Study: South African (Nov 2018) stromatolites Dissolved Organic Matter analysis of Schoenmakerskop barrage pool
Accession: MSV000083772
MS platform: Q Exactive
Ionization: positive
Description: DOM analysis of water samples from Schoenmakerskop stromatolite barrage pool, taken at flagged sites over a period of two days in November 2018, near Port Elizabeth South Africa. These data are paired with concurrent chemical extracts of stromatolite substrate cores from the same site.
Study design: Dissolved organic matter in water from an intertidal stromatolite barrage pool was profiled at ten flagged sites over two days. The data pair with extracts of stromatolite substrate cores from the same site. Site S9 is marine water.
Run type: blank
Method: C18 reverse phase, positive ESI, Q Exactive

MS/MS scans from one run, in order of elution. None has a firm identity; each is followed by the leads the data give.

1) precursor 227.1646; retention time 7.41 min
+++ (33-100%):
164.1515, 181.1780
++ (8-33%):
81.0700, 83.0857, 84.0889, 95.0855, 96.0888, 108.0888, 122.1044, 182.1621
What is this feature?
Ion C13H23O3+, likely [M+H]+ of C13H22O3; structure open.

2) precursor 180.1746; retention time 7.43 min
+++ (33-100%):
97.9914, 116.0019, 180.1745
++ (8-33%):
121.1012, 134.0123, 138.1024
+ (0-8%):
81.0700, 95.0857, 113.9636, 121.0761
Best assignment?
Ion formula probably C12H22N+. A better scan would help confirm this. Some main peaks are unassigned, so the spectrum may be mixed.

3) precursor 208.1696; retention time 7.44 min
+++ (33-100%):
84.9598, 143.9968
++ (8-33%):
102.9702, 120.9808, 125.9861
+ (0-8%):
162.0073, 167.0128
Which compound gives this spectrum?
Ion formula probably C13H22NO+. Another ion of the same compound would help confirm this. Some main peaks are unassigned, so the spectrum may be mixed.

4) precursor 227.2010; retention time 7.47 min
+++ (33-100%):
90.9767, 227.2006 [C14H27O2+ precursor]
++ (8-33%):
81.0700 [C6H9+], 83.0856 [C6H11+], 84.9597, 95.0856 [C7H11+], 97.0648 [C6H9O+], 107.0855 [C8H11+], 109.1012 [C8H13+], 163.0022
Best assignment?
Ion C14H27O2+, likely [M+H]+ of C14H26O2; structure open. Confidence 0.85.

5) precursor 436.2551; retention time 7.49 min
+++ (33-100%):
125.0961 [C8H13O+], 175.0964 [C8H15O4+], 213.1121 [C11H17O4+], 227.1278 [C12H19O4+], 245.1385 [C12H21O5+], 401.2169 [C20H33O8+ loss of H2O + NH3]
++ (8-33%):
83.0857 [C6H11+], 189.1121 [C9H17O4+], 231.1226 [C11H19O5+], 383.2068 [C20H31O7+ loss of 2 H2O + NH3]
What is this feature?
Ion formula probably C20H38NO9+.

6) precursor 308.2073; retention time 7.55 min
+++ (33-100%):
163.1329 [C8H19O3+], 173.0809
++ (8-33%):
89.0598 [C4H9O2+], 107.0702 [C4H11O3+], 111.0440 [C6H7O2+], 129.0543 [C6H9O3+], 145.1223 [C8H17O2+], 155.0703 [C8H11O3+], 217.1070
+ (0-8%):
101.0597 [C5H9O2+]
Best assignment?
Ion formula C14H30NO6+; adduct and structure open. Confidence 1.00.

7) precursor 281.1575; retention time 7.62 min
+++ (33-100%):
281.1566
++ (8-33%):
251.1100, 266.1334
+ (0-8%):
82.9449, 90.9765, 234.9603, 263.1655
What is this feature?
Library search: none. Candidate ion formulas, none certain: C16H25O2S+ (74% of fragment height). Top candidate: [M+H]+ of C16H24O2S.

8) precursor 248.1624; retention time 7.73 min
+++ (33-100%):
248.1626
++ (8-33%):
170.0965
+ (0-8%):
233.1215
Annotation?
Ion formula C13H23NNaO2+; adduct and structure open. Another ion of the same compound would help confirm this.

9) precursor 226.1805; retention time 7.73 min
+++ (33-100%):
81.0700 [C6H9+], 84.9598, 95.0855 [C7H11+], 107.0855 [C8H11+], 162.0074, 173.1325 [C13H17+ loss of 2 H2O + NH3]
++ (8-33%):
121.1011 [C9H13+], 143.9967, 163.1479 [C12H19+ loss of CH5NO2], 209.1537 [C13H21O2+ loss of NH3]
Best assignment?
Ion formula C13H24NO2+; adduct and structure open. Confidence 0.94.

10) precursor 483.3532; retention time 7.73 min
+++ (33-100%):
117.0910 [C6H13O2+]
++ (8-33%):
175.1327 [C9H19O3+], 337.1630
+ (0-8%):
83.9750, 104.9106, 115.0751 [C6H11O2+], 233.1757 [C12H25O4+], 277.1372, 379.9367, 381.1489
Annotation?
Tentatively PPG (8), CC(O)COC(C)COC(C)COC(C)COC(C)COC(C)COC(C)COC(C)CO (C24H50O9, [M+H]+). Likely class: Organooxygen compounds. Confidence 0.60.
Chance of each structure for C24H50O9 [M+H]+: PPG (8), CC(O)COC(C)COC(C)COC(C)COC(C)COC(C)COC(C)COC(C)CO 0.60 | CC(O)COC(C)COC(C)COC(C)COCC(C)OCC(C)OCC(C)OCC(C)O 0.06 | OCCCOCCCOCCCOCCCOCCCOCCCOCCCOCCCO 0.06 | not listed 0.28

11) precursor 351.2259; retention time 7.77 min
+++ (33-100%):
266.1725 [C13H25NNaO3+ loss of C4H7NO], 351.2253 [C17H32N2NaO4+ precursor]
++ (8-33%):
90.9767
+ (0-8%):
86.9728, 94.1156, 154.1228 [C9H16NO+], 178.9425, 208.8799, 213.9191, 316.1864
What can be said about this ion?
Ion formula probably C17H32N2NaO4+. Confidence 0.52.

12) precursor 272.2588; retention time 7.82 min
+++ (33-100%):
272.2585 [C16H34NO2+ precursor]
++ (8-33%):
87.0441 [C4H7O2+], 186.2216 [C12H28N+ loss of C4H6O2]
+ (0-8%):
114.0914, 132.1019 [C6H14NO2+]
Best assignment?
Likely 3-carboxypropyl-decyl-dimethylazanium, CCCCCCCCCC[N+](C)(C)CCCC(=O)O or a close isomer (C16H34NO2, [M]+). Confidence 0.76.
Chance of each structure for C16H34NO2 [M]+: 3-carboxypropyl-decyl-dimethylazanium, CCCCCCCCCC[N+](C)(C)CCCC(=O)O 0.76 | not listed 0.24

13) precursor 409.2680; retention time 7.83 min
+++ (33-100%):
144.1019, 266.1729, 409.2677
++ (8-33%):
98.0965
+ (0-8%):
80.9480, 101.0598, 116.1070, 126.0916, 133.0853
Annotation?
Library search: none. Formula: undetermined. Low-mass fragments fit 144.1019 C7H14NO2+, 116.1070 C6H14NO+, 101.0598 C5H9O2+, 98.0965 C6H12N+.

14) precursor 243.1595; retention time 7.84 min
+++ (33-100%):
161.1326 [C12H17+ loss of CH6O4], 179.1431 [C12H19O+ loss of CH2O2 + H2O], 243.1591 [C13H23O4+ precursor]
++ (8-33%):
81.0701 [C6H9+], 95.0855 [C7H11+], 119.0855 [C9H11+], 133.1013 [C10H13+], 171.1168 [C13H15+ loss of H8O4], 189.1277 [C13H17O+ loss of 3 H2O], 207.1378 [C13H19O2+ loss of 2 H2O]
Identity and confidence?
A weak lead: FA 13:2;O2, C13H22O4, [M+H]+. Confidence 0.51.

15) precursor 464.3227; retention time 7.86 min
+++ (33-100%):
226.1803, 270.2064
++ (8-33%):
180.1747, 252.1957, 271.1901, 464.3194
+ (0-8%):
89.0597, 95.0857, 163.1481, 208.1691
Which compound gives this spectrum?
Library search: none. Candidate ion formulas, none certain: C23H46NO8+ (92% of fragment height); C24H50NO3S2+ (84% of fragment height). Top candidate: [M+NH4]+ of C23H42O8. Under C23H46NO8+: main product ions: 271.1901 C15H27O4+, 270.2064 C15H28NO3+, 252.1957 C15H26NO2+, 226.1803 C13H24NO2+, 208.1691 C13H22NO+, 180.1747 C12H22N+, 163.1481 C12H19+, 95.0857 C7H11+, 89.0597 C4H9O2+.

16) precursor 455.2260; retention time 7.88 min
+++ (33-100%):
455.2254 [C21H36NaO9+ precursor]
++ (8-33%):
211.0940 [C9H16NaO4+], 267.1204 [C12H20NaO5+]
+ (0-8%):
97.1011 [C7H13+], 125.0956 [C8H13O+], 171.1016 [C9H15O3+], 189.1122 [C9H17O4+], 245.1388 [C12H21O5+], 404.8166, 414.2666
Which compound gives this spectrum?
Ion formula probably C21H36NaO9+.

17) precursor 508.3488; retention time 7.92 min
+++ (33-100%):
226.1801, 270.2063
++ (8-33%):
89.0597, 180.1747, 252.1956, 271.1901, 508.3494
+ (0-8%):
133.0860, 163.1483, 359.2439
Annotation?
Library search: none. Candidate ion formulas, none certain: C25H50NO9+ (91% of fragment height). Top candidate: [M+NH4]+ of C25H46O9. Under C25H50NO9+: peaks explained: 359.2439 C19H35O6+, 271.1901 C15H27O4+, 270.2063 C15H28NO3+, 252.1956 C15H26NO2+, 226.1801 C13H24NO2+, 180.1747 C12H22N+, 163.1483 C12H19+, 133.0860 C6H13O3+, 89.0597 C4H9O2+.

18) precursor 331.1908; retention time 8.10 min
+++ (33-100%):
203.1066 [C13H15O2+], 331.1889 [C20H27O4+ precursor]
++ (8-33%):
95.0856 [C7H11+], 121.1013 [C9H13+], 277.2160, 285.1843 [C19H25O2+ loss of CH2O2], 295.2266
+ (0-8%):
81.0701 [C6H9+], 139.1112 [C9H15O+], 215.1060 [C14H15O2+]
Best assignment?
Tentatively 15-Hydroxy-7-oxodehydroabietic acid, CC(C)(O)c1ccc2c(c1)C(=O)CC1C(C)(C(=O)O)CCCC21C (C20H26O4, [M+H]+). Confidence 0.50.
Chance of each structure for C20H26O4 [M+H]+: 15-Hydroxy-7-oxodehydroabietic acid, CC(C)(O)c1ccc2c(c1)C(=O)CC1C(C)(C(=O)O)CCCC21C 0.50 | CCc1c(C(=O)O)ccc2c1CCC1C(C)(C(=O)O)CCCC21C 0.03 | not listed 0.47

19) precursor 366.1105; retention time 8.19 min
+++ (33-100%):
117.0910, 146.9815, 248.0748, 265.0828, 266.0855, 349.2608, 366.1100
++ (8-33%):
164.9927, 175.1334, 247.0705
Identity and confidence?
Ion formula C19H21KNO4+; adduct and structure open. Another ion of the same compound would help confirm this.

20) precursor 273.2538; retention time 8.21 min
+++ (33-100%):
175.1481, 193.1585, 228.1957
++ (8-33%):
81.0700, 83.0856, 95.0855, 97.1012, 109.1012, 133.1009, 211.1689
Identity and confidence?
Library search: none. Candidate ion formulas, none certain: C15H33N2O2+ (69% of fragment height). Precursor loses C2H7N to 228.1957. Low-mass fragments fit 109.1012 C8H13+, 97.1012 C7H13+, 95.0855 C7H11+, 83.0856 C6H11+, 81.0700 C6H9+.

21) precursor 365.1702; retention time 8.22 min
+++ (33-100%):
365.1693 [C14H31NaO7P+ precursor]
++ (8-33%):
146.9818 [C2H5NaO4P+], 247.0708 [C8H17NaO5P+], 265.0812 [C8H19NaO6P+]
+ (0-8%):
164.9917 [C2H7NaO5P+], 203.0450 [C6H13NaO4P+], 221.0546 [C6H15NaO5P+], 266.1694, 309.0956, 321.1457
Annotation?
Likely bis(2-butoxyethyl) 2-hydroxyethyl phosphate, CCCCOCCOP(=O)(OCCO)OCCOCCCC (C14H31O7P, [M+Na]+). Likely class: Organic phosphoric acids and derivatives. Confidence 0.74.
Chance of each structure for C14H31O7P [M+Na]+: bis(2-butoxyethyl) 2-hydroxyethyl phosphate, CCCCOCCOP(=O)(OCCO)OCCOCCCC 0.74 | not listed 0.26

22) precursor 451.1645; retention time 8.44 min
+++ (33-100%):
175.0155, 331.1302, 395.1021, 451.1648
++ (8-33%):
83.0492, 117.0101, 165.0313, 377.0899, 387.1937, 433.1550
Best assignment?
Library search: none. Candidate ion formulas, none certain: C19H33O8P2+ (87% of fragment height); C24H29NaO5P+ (87% of fragment height). Top candidate: [M+H]+ of C19H32O8P2. Under C19H33O8P2+: peaks explained: 433.1550 C19H31O7P2+, 395.1021 C15H25O8P2+, 175.0155 C6H8O4P+, 165.0313 C5H10O4P+, 83.0492 C5H7O+. Precursor loses C4H8 to 395.1021.

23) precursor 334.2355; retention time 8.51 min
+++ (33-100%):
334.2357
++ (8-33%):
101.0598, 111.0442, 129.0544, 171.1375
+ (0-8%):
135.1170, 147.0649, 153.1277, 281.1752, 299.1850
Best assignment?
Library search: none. Formula: undetermined. Low-mass fragments fit 171.1375 C10H19O2+, 153.1277 C10H17O+, 135.1170 C10H15+, 129.0544 C6H9O3+, 111.0442 C6H7O2+, 101.0598 C5H9O2+.

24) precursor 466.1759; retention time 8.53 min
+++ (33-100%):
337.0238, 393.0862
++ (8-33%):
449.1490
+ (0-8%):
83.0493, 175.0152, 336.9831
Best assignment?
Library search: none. Candidate ion formulas, none certain: C28H24N3O4+ (82% of fragment height); C19H34NO8P2+ (87% of fragment height); C24H30NNaO5P+ (87% of fragment height). Under C28H24N3O4+: fragments: 449.1490 C28H21N2O4+, 393.0862 C24H13N2O4+, 83.0493 C5H7O+. Precursor loses NH3 to 449.1490.

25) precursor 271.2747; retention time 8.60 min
+++ (33-100%):
240.2324 [C15H30NO+ loss of CH5N], 271.2744 [C16H35N2O+ precursor]
++ (8-33%):
254.2480 [C16H32NO+ loss of NH3]
+ (0-8%):
80.9480, 95.0855, 159.0212, 183.1741
Which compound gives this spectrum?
Tentatively N-[3-(methylamino)propyl]dodecanamide, CCCCCCCCCCCC(=O)NCCCNC or a related isomer (C16H34N2O, [M+H]+). Confidence 0.67.
Chance of each structure for C16H34N2O [M+H]+: N-[3-(methylamino)propyl]dodecanamide, CCCCCCCCCCCC(=O)NCCCNC 0.67 | not listed 0.33

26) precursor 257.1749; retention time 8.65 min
+++ (33-100%):
175.1481 [C13H19+ loss of CH6O4], 257.1749 [C14H25O4+ precursor]
++ (8-33%):
95.0855 [C7H11+], 109.1012 [C8H13+], 119.0855 [C9H11+], 137.0961 [C9H13O+], 185.1322 [C14H17+ loss of H8O4], 193.1587 [C13H21O+ loss of CH2O2 + H2O], 203.1430 [C14H19O+ loss of 3 H2O], 221.1538 [C14H21O2+ loss of 2 H2O]
What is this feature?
A weak lead: FA 14:2;O2, C14H24O4, [M+H]+. Confidence 0.66.

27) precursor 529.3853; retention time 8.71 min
+++ (33-100%):
140.1434 [C9H18N+], 529.3848 [C28H53N2O7+ precursor]
++ (8-33%):
81.0701 [C6H9+], 83.0856 [C6H11+], 123.1167 [C9H15+], 342.2638 [C19H36NO4+], 482.3839
+ (0-8%):
101.0596 [C5H9O2+], 209.1170 [C12H17O3+], 237.1128 [C13H17O4+]
What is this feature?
Ion C28H53N2O7+, likely [M+H]+ of C28H52N2O7; structure open. Confidence 0.84.

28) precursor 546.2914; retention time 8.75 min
+++ (33-100%):
209.1174 [C12H17O3+], 237.1124 [C13H17O4+], 293.1750 [C17H25O4+], 511.2539 [C26H39O10+ loss of H2O + NH3]
++ (8-33%):
181.0496 [C9H9O4+], 219.0846
+ (0-8%):
191.1064 [C12H15O2+], 265.1809, 411.2379 [C22H35O7+], 455.1918
What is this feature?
Ion formula probably C26H44NO11+. Confidence 0.55.

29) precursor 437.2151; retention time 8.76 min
+++ (33-100%):
352.1495 [C16H25NaO7+•], 381.1521 [C17H26NaO8+ loss of C4H8], 437.2132 [C21H34NaO8+ precursor]
++ (8-33%):
109.0261 [C4H6NaO2+], 127.0366 [C4H8NaO3+], 169.0473 [C6H10NaO4+], 337.1266 [C15H22NaO7+]
+ (0-8%):
199.0581 [C7H12NaO5+], 200.0654
What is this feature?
Ion formula probably C21H34NaO8+. Confidence 0.61.

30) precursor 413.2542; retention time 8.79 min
+++ (33-100%):
85.0286 [C4H5O2+], 221.1174 [C13H17O3+], 395.2437 [C22H35O6+ loss of H2O]
++ (8-33%):
175.1120 [C12H15O+], 219.0870 [C9H15O6+], 226.1806, 277.1797 [C17H25O3+]
+ (0-8%):
83.0492 [C5H7O+], 101.0596 [C5H9O2+], 203.1064 [C13H15O2+]
Which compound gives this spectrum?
Ion C22H37O7+, likely [M+H]+ of C22H36O7; structure open. Confidence 0.77.
